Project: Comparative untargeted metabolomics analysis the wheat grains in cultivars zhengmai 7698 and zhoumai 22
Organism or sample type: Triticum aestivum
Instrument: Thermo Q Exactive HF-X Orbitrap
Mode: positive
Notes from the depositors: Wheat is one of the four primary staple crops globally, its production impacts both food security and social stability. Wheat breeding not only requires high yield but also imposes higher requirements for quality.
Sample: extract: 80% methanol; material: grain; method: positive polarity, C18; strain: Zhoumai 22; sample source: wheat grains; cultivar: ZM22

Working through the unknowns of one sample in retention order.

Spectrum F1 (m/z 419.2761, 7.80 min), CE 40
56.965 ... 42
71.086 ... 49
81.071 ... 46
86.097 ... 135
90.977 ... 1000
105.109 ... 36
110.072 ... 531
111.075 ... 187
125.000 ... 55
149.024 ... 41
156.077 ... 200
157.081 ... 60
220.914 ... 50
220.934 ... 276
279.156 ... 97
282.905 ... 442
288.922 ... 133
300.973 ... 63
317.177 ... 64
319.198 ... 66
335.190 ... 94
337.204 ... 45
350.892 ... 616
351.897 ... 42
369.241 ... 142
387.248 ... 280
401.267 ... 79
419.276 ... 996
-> Low-mass fragments fit 156.077 C6H10N3O2+, 110.072 C5H8N3+, 86.097 C5H12N+. Commonly read as 110.072 (histidine immonium), though other structures fit. No confident formula. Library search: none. The spectrum may be mixed.

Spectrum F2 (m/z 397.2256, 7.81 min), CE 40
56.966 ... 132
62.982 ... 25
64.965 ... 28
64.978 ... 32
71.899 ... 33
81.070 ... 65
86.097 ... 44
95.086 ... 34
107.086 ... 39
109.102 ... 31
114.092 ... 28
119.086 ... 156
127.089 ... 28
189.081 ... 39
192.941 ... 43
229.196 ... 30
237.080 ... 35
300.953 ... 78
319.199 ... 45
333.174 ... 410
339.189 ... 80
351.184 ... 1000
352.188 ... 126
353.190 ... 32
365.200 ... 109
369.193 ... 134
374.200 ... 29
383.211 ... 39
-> Mass differences fit CH4O to 365.200, C2H6O to 351.184. Low-mass fragments fit 119.086 C9H11+, 81.070 C6H9+. No confident formula. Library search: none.

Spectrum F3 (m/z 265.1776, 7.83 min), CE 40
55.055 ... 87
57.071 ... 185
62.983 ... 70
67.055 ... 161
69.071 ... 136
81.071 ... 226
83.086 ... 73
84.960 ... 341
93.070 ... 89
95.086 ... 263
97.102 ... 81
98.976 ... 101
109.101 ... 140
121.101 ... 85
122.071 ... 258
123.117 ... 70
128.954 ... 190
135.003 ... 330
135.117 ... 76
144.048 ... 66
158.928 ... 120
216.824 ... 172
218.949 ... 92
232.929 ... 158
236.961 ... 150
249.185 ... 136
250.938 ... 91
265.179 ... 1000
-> Tentative composition C14H26NaO3+. The spectrum may be mixed.

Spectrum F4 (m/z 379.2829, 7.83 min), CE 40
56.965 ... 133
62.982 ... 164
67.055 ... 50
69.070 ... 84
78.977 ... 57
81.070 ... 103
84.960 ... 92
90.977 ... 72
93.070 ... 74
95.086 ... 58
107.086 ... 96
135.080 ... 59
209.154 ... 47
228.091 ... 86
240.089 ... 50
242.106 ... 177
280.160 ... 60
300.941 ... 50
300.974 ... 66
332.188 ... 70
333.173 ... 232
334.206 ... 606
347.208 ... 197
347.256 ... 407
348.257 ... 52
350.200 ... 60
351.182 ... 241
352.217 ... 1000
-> Low-mass fragments fit 107.086 C8H11+, 95.086 C7H11+, 93.070 C7H9+, 81.070 C6H9+, 69.070 C5H9+, 67.055 C5H7+. No confident formula. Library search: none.

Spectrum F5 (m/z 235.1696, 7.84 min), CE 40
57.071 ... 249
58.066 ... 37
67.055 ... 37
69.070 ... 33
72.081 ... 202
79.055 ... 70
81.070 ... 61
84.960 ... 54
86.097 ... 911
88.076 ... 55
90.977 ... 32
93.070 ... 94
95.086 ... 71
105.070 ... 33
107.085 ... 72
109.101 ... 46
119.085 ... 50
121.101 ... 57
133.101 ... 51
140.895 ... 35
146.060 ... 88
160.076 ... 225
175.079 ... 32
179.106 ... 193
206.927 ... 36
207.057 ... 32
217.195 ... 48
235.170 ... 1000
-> Low-mass fragments fit 133.101 C10H13+, 121.101 C9H13+, 119.085 C9H11+, 107.085 C8H11+, 95.086 C7H11+, 93.070 C7H9+, 86.097 C5H12N+, 81.070 C6H9+, 79.055 C6H7+, 72.081 C4H10N+, 57.071 C4H9+. Commonly read as 86.097 (leucine or isoleucine immonium), though other structures fit. No confident formula. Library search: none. The spectrum may be mixed.

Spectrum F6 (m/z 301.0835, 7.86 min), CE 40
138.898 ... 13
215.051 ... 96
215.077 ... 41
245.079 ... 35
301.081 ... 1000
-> Tentative composition C18H14NaO3+. Another ion of the same compound would help confirm this. The spectrum may be mixed.

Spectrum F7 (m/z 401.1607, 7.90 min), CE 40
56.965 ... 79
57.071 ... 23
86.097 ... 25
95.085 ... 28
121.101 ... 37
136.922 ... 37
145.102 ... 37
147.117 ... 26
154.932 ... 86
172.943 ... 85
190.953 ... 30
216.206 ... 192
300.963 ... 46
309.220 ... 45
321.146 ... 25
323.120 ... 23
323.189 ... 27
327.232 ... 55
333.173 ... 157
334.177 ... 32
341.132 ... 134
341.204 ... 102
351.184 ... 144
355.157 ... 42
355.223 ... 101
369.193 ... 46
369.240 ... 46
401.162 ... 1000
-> Mass differences fit CH2O2 to 355.157. Low-mass fragments fit 147.117 C11H15+, 145.102 C11H13+, 121.101 C9H13+, 95.085 C7H11+, 86.097 C5H12N+, 57.071 C4H9+. No confident formula. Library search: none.

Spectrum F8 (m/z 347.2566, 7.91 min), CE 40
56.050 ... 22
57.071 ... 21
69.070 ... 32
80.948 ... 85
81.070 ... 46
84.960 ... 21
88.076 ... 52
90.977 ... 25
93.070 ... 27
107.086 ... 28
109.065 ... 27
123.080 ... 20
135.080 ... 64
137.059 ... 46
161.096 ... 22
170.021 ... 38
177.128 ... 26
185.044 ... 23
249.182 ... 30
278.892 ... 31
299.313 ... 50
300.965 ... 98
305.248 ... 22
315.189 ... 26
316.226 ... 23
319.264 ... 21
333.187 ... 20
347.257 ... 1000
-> Low-mass fragments fit 109.065 C7H9O+, 107.086 C8H11+, 93.070 C7H9+, 88.076 C4H10NO+, 81.070 C6H9+, 69.070 C5H9+, 57.071 C4H9+, 56.050 C3H6N+. No confident formula. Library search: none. The spectrum may be mixed.
